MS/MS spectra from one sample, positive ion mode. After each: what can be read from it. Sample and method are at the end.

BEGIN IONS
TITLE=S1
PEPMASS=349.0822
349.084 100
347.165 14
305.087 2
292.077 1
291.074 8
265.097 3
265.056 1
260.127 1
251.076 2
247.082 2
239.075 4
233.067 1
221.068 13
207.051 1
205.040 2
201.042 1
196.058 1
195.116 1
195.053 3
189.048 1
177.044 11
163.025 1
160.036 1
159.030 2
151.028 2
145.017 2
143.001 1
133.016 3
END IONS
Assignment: Likely metal adduct ion. Confidence 0.53. Eluted at 132 s.

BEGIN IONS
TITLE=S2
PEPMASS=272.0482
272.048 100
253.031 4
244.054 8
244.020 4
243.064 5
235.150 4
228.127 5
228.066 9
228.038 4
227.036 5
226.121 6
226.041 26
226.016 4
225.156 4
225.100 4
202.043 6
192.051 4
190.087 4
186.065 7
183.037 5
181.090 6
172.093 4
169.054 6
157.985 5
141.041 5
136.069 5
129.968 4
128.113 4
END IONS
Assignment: Ion formula probably C13H10N3O2S+. Eluted at 133 s.

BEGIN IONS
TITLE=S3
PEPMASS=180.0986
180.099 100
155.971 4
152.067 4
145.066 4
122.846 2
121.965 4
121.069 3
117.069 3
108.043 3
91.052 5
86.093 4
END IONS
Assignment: C8H15NNaO2+; most likely C8H15NO2 as [M+Na]+. No structure assigned. Eluted at 136 s.

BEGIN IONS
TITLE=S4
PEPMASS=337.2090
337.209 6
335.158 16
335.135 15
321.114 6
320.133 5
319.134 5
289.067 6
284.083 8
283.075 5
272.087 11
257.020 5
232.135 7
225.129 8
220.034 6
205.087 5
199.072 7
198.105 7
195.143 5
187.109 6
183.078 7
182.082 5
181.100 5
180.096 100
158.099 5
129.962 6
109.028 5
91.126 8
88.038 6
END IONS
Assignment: Ion formula probably C16H30N2NaO4+. Some main peaks are unassigned, so the spectrum may be mixed. Eluted at 138 s.

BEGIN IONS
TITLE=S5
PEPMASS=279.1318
279.135 21 precursor
277.099 2
260.121 3
250.051 2
247.102 2
240.107 2
233.090 2
231.096 2
231.015 2
220.020 3
219.112 2
216.063 3
214.101 2
213.916 2
208.096 3
197.015 2
178.083 2
177.152 2
162.007 3
148.093 19
147.090 100 C9H11N2+
146.823 2
133.050 3
131.059 3
129.059 2
120.077 5
115.088 3
101.060 2
END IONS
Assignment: [M+H]+ of C14H18N2O4, probably alpha-ribazole, Cc1cc2ncn(C3OC(CO)C(O)C3O)c2cc1C. Class: Nucleoside and nucleotide analogues. Confidence 0.77. Eluted at 139 s.
Candidates for C14H18N2O4 [M+H]+, with the chance of each: alpha-ribazole, Cc1cc2ncn(C3OC(CO)C(O)C3O)c2cc1C, p=0.77; other, p=0.23

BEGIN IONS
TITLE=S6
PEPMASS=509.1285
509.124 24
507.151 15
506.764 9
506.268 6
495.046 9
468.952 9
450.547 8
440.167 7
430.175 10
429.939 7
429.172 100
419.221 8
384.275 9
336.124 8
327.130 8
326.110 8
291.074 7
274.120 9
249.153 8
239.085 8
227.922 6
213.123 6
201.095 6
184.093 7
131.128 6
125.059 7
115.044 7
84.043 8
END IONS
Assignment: Ion formula probably C22H30NaO8S2+. This scan alone may not settle the call. Eluted at 139 s.

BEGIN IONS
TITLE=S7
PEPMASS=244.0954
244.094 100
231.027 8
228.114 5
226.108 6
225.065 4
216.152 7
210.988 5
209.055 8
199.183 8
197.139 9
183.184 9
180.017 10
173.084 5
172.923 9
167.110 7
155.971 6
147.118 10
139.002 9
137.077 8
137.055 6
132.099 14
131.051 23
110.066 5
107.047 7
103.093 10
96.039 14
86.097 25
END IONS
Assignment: Ion formula probably C14H14NO3+. This scan alone may not settle the call. Eluted at 140 s.

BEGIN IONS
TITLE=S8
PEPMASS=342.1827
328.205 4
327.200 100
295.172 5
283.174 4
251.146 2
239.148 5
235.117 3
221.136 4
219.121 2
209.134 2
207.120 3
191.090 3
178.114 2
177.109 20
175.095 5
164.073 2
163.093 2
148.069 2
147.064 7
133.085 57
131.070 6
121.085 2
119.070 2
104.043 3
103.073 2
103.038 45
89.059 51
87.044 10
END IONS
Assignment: Likely magnesium adduct ion: MgC18H28N3S+. Confidence 0.64. Eluted at 142 s.

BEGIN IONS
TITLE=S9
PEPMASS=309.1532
307.154 9
294.141 5
290.108 7
279.140 6
252.156 4
234.120 5
227.086 5
207.127 9
197.055 12
192.106 5
191.092 8
190.050 5
179.029 5
178.120 4
165.102 5
163.100 6
159.977 5
148.071 6
147.062 22
133.090 14
121.080 5
119.072 5
107.088 5
107.071 8
104.037 5
103.073 38
103.038 100 C4H7O3+
87.045 9
END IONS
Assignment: Ion formula probably C13H25O8+. This scan alone may not settle the call. Confidence 0.74. Eluted at 143 s.

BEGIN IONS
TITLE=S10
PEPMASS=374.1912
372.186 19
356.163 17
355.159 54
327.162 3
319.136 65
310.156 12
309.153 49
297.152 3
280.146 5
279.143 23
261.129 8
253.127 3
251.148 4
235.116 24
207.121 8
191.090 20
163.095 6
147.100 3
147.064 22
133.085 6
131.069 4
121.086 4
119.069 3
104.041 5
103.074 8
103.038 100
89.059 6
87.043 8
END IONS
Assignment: Low-mass fragments fit 103.038 C4H7O3+, 89.059 C4H9O2+, 87.043 C4H7O2+. Eluted at 143 s.

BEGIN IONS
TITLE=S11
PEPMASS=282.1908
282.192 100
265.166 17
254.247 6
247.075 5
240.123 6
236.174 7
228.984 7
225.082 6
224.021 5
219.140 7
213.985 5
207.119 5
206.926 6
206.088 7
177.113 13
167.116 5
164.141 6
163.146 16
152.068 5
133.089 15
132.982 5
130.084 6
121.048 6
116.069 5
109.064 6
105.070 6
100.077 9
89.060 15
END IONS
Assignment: Low-mass fragments fit 105.070 C8H9+, 89.060 C4H9O2+. Eluted at 146 s.

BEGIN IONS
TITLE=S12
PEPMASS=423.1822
421.167 17
421.121 3
407.178 2
406.178 17
405.172 100 C16H30NaO10+ loss of H2O
405.125 3
386.948 2
363.150 3
361.154 4
348.174 2
347.165 11 C14H28NaO8+ loss of C2H4O3
338.034 2
328.124 2
322.669 2
292.034 2
280.050 2
272.991 2
266.092 2
261.095 2
250.107 2
164.062 2
160.042 2
158.080 2
152.835 2
141.989 2
138.081 2
125.993 2
115.076 2
END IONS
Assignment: Ion formula probably C16H32NaO11+. This scan alone may not settle the call. Confidence 0.66. Eluted at 146 s.

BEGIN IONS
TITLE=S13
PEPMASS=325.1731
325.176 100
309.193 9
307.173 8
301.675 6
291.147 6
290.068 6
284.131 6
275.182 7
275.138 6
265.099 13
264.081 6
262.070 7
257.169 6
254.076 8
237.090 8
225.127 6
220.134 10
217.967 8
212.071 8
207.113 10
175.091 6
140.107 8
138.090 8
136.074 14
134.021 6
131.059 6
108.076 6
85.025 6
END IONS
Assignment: Ion formula probably C16H25N2O5+. This scan alone may not settle the call. Eluted at 147 s.

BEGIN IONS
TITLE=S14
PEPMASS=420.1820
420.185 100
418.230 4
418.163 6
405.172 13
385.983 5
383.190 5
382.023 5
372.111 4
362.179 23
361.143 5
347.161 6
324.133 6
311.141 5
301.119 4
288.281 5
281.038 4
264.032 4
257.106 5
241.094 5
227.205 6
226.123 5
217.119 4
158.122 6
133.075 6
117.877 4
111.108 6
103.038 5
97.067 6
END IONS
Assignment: Low-mass fragments fit 133.075 C8H9N2+, 103.038 C4H7O3+. Eluted at 148 s.

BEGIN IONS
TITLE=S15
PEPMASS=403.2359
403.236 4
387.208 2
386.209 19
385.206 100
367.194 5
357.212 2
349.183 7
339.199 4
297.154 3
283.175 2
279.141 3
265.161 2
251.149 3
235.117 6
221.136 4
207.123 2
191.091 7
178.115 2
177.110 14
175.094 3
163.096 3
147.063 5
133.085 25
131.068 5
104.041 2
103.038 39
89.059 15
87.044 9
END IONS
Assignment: Likely magnesium adduct ion: MgC14H36N4O6Na+. Confidence 0.73. Eluted at 151 s.

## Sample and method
Source: Homo sapiens
Instrument: maXis impact HD
Study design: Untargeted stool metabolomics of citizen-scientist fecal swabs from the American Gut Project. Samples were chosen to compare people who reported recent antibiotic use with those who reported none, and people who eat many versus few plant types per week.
Material: stool (fecal swab)
Method: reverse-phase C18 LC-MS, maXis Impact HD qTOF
Extract: 90% ethanol-water
Project: American Gut Phase 1 - Metabolomics
